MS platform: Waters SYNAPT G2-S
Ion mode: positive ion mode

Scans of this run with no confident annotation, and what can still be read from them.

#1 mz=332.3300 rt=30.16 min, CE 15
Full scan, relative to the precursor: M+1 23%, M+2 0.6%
[91.0548|41.0 [C7H7+] 119.0860|6.2 [C9H11+] 138.0951|5.5 153.0697|6.1 208.0195|5.3 212.2380|10.0 [C14H30N+] 234.1825|5.1 240.2629|10.7 240.2701|34.1 [C16H34N+ (loss of C7H8)] 241.2739|19.5 254.9807|4.7 293.2437|5.0 320.6967|6.2 332.3294|100.0 [C23H42N+ (precursor)]]
Assignment: [M]+ of C23H42N; a weak lead is Benzyl-dimethyl-tetradecylammonium, CCCCCCCCCCCCCC[N+](C)(C)Cc1ccccc1 or something close to it. (p = 0.56).
Candidates, with the chance of each: Benzyl-dimethyl-tetradecylammonium, CCCCCCCCCCCCCC[N+](C)(C)Cc1ccccc1 as [M]+: 56%; N-benzylhexadecan-1-amine, CCCCCCCCCCCCCCCCNCc1ccccc1 as [M+H]+: 5%; Piptamine(antibiotic), CCCCCCCCCCCCCCCN(C)Cc1ccccc1 as [M+H]+: 4%; other: 35%

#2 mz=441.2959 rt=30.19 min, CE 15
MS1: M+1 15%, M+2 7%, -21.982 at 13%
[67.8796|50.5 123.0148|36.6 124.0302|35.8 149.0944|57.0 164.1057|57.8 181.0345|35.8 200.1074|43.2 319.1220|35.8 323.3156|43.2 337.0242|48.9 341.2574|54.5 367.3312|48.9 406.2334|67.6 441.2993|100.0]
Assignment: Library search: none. Candidate ion formulas, none certain: C23H41N2O6+ (score 0.09, explains 59%).

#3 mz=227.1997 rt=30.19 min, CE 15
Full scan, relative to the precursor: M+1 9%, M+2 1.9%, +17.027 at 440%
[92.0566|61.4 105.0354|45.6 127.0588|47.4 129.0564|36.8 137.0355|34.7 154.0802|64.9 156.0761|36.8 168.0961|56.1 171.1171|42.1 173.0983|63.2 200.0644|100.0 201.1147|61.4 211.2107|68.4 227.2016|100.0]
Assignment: Composition C14H27O2+; not identified further. This ion alone may not settle the call. Some main peaks are unassigned, so the spectrum may be mixed.

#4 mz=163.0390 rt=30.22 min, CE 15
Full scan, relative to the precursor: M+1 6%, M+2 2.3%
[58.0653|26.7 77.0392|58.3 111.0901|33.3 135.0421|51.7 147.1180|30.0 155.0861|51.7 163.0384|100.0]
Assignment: Best ion formula, uncertain: C9H7O3+.

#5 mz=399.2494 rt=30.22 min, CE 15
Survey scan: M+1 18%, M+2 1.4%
[83.0858|14.7 [C6H11+] 98.9852|100.0 [H4O4P+] 101.0979|48.2 123.1175|15.4 [C9H15+] 125.0010|14.2 [C2H6O4P+] 143.0092|38.8 [C2H8O5P+] 143.0147|24.2 199.0729|40.9 283.2608|13.0 296.2941|13.9 299.1576|31.9 [C12H28O6P+] 299.1630|37.5 [C12H28O6P+] 381.2957|40.0 382.2940|15.2]
Assignment: Tentatively Tri(butoxyethyl)phosphate, CCCCOCCOP(=O)(OCCOCCCC)OCCOCCCC (C18H39O7P, [M+H]+). (p = 0.62).
Candidates for C18H39O7P [M+H]+, with the chance of each: Tri(butoxyethyl)phosphate, CCCCOCCOP(=O)(OCCOCCCC)OCCOCCCC: 62%; other: 38%

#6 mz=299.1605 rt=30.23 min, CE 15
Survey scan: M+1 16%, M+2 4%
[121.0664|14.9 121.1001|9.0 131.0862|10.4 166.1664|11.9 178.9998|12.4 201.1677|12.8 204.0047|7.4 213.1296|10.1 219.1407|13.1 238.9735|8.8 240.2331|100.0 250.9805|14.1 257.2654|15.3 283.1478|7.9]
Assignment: Best ion formula, uncertain: C12H28O6P+. Possibly formed in the source. Some main peaks are unassigned, so the spectrum may be mixed.

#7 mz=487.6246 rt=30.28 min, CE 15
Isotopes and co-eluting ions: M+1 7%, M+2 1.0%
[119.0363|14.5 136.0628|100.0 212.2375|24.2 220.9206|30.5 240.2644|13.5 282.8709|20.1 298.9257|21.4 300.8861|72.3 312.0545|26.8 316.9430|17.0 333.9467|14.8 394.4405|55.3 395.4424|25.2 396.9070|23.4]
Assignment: Likely multiply charged ion. This ion alone may not settle the call. (p = 0.90)

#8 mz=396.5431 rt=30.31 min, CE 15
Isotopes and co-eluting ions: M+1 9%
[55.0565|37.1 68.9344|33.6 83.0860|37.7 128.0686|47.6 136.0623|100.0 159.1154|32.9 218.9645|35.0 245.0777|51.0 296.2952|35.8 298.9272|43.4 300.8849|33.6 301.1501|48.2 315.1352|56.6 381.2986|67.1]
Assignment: Likely multiply charged ion. This ion alone may not settle the call. (p = 0.90)

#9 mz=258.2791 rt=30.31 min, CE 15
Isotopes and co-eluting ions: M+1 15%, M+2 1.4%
[100.1128|1.2 [C6H14N+] 120.0538|1.2 145.0631|1.3 150.0925|2.1 160.0759|1.3 162.0822|1.4 166.0660|2.0 169.1040|1.6 196.9734|1.5 240.2684|15.8 [C16H34N+ (loss of H2O)] 241.2665|1.1 241.2724|2.5 243.1107|2.5 258.2786|100.0 [C16H36NO+ (precursor)]]
Assignment: Best ion formula, uncertain: C16H36NO+. (p = 0.59)

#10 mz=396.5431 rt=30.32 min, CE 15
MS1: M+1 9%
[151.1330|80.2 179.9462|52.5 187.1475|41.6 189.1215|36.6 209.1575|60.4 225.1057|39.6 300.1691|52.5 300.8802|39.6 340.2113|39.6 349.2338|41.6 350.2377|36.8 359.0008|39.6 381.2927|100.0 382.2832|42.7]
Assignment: Likely multiply charged ion. This ion alone may not settle the call. (p = 0.90)

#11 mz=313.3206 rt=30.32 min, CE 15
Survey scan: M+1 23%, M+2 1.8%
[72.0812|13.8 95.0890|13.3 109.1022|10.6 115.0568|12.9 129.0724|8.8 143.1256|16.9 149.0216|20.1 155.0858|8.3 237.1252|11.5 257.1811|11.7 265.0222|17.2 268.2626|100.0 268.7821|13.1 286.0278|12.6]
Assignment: Best ion formula, uncertain: C19H41N2O+. This scan alone may not settle the call. Some main peaks are unassigned, so the spectrum may be mixed.

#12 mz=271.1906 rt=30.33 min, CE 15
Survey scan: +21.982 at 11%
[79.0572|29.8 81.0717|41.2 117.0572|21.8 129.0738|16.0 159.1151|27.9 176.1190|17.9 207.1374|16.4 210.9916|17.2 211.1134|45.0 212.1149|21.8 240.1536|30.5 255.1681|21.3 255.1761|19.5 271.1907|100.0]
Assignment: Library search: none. Formula: undetermined.

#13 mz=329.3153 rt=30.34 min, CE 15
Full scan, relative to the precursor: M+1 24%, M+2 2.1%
[91.0548|26.6 [C7H7+] 240.2681|65.6 [C16H34N+ (loss of C3H7NO2)] 241.2727|6.4 268.2630|100.0 [C17H34NO+ (loss of C2H7NO)] 269.2666|16.0]
Assignment: Best ion formula, uncertain: C19H41N2O2+. (p = 0.62).
Candidates for C19H40N2O2 [M+H]+, with the chance of each: N,N-dimethyl-3-(tetradecanoylamino)propan-1-amine oxide, CCCCCCCCCCCCCC(=O)NCCC[N+](C)(C)[O-]: 48%; other: 52%

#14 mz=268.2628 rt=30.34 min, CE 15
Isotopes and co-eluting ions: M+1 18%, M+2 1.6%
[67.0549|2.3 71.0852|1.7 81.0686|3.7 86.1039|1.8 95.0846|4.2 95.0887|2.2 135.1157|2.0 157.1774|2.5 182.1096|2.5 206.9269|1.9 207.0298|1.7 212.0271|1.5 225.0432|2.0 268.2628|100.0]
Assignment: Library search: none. Formula: undetermined. By mass alone: 71.0852 C5H11+, 67.0549 C5H7+.

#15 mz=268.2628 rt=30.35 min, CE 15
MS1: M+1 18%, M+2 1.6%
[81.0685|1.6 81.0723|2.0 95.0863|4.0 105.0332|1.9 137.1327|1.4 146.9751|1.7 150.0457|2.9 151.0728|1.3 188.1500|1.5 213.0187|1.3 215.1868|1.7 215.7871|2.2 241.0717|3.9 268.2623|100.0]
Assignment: Best ion formula, uncertain: C17H34NO+. Possibly formed in the source.
